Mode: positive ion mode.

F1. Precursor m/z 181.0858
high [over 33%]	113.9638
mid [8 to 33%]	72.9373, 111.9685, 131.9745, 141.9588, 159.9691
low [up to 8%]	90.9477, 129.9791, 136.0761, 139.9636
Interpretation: Ion formula probably C10H13O3+. Much of the strong signal is not assigned to this ion. tR 36 s.

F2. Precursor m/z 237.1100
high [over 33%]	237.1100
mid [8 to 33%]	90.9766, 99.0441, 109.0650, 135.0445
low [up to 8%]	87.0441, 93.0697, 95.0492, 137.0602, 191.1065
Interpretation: Likely formula C11H18O4 ([M+Na]+, ion C11H18NaO4+). Another ion of the same compound would help confirm this. tR 141 s.
Fragment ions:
  237.1100 C11H18NaO4+ (precursor)
  137.0602 C8H9O2+
  135.0445 C8H7O2+
  109.0650 C7H9O+
  99.0441 C5H7O2+
  95.0492 C6H7O+
  93.0697 C7H9+
  87.0441 C4H7O2+

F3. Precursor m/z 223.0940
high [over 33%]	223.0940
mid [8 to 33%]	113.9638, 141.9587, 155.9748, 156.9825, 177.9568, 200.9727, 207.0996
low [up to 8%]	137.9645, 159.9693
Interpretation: Composition C10H16NaO4+; not identified further. Another ion of the same compound would help confirm this. tR 88 s.

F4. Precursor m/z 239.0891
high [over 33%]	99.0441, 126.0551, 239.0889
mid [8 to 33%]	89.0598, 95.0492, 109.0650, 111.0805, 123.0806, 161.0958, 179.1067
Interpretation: Likely formula C10H16O5 ([M+Na]+, ion C10H16NaO5+). Another ion of the same compound would help confirm this. tR 138 s.
Fragment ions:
  239.0889 C10H16NaO5+ (precursor)
  123.0806 C8H11O+
  111.0805 C7H11O+
  109.0650 C7H9O+
  99.0441 C5H7O2+
  95.0492 C6H7O+
  89.0598 C4H9O2+

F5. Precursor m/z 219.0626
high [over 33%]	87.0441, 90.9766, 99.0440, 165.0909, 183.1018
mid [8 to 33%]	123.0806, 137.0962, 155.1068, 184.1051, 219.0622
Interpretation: Composition C10H12NaO4+; not identified further. Another ion of the same compound would help confirm this. Much of the strong signal is not assigned to this ion. tR 127 s.

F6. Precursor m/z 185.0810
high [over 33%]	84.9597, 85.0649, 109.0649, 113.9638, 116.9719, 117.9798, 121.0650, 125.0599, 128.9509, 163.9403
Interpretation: Mass differences fit C2H4O2 to 125.0599, CH2O2 + H2O to 121.0650. Small ions: 125.0599 C7H9O2+, 121.0650 C8H9O+, 109.0649 C7H9O+, 85.0649 C5H9O+. tR 39 s.

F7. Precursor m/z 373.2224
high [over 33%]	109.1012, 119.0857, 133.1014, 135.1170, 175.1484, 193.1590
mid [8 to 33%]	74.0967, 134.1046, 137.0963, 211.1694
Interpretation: Likely formula C19H32O7 ([M+H]+, ion C19H33O7+). tR 173 s.
Candidates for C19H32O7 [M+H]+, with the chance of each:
  CC1=CC(=O)CC(C)(C)C1CCC(C)OC1OC(CO)C(O)C(O)C1O: 12%
  other: 88%
Fragment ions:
  211.1694 C13H23O2+
  193.1590 C13H21O+
  175.1484 C13H19+
  137.0963 C9H13O+
  135.1170 C10H15+
  133.1014 C10H13+
  119.0857 C9H11+
  109.1012 C8H13+

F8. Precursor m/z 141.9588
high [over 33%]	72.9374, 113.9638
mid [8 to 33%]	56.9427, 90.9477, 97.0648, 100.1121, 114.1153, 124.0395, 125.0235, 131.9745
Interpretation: Reads as inorganic or metal-containing ion. tR 18 s.

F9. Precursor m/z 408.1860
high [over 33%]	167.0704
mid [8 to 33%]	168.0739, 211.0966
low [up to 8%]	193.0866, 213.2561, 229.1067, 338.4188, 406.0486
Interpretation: Tentatively COc1cc(CC(O)CO)cc(OC)c1OC1OC(CO)C(O)C(O)C1O or a related isomer (C17H26O10, [M+NH4]+). tR 52 s.
Candidates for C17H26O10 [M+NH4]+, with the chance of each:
  COc1cc(CC(O)CO)cc(OC)c1OC1OC(CO)C(O)C(O)C1O: 53%
  Todatriol glucoside, COc1cc(CC(O)COC2OC(CO)C(O)C(O)C2O)cc(O)c1OC: 10%
  COc1cc(CC(O)COC2OC(CO)C(O)C(O)C2O)cc(OC)c1O: 6%
  other: 31%
Fragment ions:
  211.0966 C11H15O4+
  193.0866 C11H13O3+
  167.0704 C9H11O3+

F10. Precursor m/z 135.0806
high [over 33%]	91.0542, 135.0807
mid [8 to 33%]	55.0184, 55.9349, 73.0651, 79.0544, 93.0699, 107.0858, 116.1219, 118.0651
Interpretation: Likely formula C9H10O ([M+H]+, ion C9H11O+). tR 131 s.
Candidates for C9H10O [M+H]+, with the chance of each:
  Hydrocinnamaldehyde, O=CCCc1ccccc1: 15%
  2-Phenylpropanal, CC(C=O)c1ccccc1: 6%
  3-cyclohexa-1,3-dien-1-ylprop-2-enal, O=CC=CC1=CC=CCC1: 5%
  Cinnamic alcohol, OCC=Cc1ccccc1: 4%
  other: 70%
Fragment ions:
  135.0807 C9H11O+ (precursor)
  107.0858 C8H11+
  93.0699 C7H9+
  91.0542 C7H7+
  79.0544 C6H7+
  55.0184 C3H3O+

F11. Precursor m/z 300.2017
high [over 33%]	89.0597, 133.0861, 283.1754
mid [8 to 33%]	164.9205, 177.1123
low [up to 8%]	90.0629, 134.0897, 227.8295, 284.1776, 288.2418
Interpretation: Ion formula probably C12H30NO7+. Another ion of the same compound would help confirm this. tR 82 s.
Fragment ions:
  283.1754 C12H27O7+
  133.0861 C6H13O3+
  89.0597 C4H9O2+

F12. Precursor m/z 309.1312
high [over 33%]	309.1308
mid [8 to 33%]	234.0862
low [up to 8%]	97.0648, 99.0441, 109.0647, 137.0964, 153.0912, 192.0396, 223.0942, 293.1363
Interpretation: Ion formula probably C14H22NaO6+. tR 157 s.
Candidates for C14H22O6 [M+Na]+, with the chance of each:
  COc1cc(CCCO)cc(OC)c1OC(CO)CO: 10%
  other: 90%
Fragment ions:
  309.1308 C14H22NaO6+ (precursor)
  234.0862 C11H15NaO4+•
  223.0942 C10H16NaO4+
  192.0396 C8H9NaO4+•
  153.0912 C9H13O2+
  137.0964 C9H13O+
  109.0647 C7H9O+
  99.0441 C5H7O2+
  97.0648 C6H9O+

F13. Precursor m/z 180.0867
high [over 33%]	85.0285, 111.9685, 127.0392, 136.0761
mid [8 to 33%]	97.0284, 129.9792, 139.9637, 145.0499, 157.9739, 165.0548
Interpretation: Likely formula C6H10O5 ([M+NH4]+, ion C6H14NO5+). Much of the strong signal is not assigned to this ion. tR 24 s.

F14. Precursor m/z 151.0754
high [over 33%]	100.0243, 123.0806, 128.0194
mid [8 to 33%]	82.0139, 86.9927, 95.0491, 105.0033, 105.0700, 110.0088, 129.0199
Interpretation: Composition C9H11O2+; not identified further. Much of the strong signal is not assigned to this ion. tR 130 s.

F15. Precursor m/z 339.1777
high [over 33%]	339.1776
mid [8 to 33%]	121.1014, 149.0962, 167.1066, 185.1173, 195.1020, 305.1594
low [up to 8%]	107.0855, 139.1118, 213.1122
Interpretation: Small ions: 149.0962 C10H13O+, 139.1118 C9H15O+, 121.1014 C9H13+, 107.0855 C8H11+. tR 153 s.

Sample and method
Organism: Homo sapiens
Acquired on: Q Exactive
Study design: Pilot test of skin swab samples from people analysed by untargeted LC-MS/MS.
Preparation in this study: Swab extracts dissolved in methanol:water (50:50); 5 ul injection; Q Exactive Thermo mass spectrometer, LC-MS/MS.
Extract: methanol:water (50:50)
Material: skin swab
Method: Q Exactive, LC-MS/MS
Study: CMI Loreal pilot swab samples test
Keywords: skin
Accession: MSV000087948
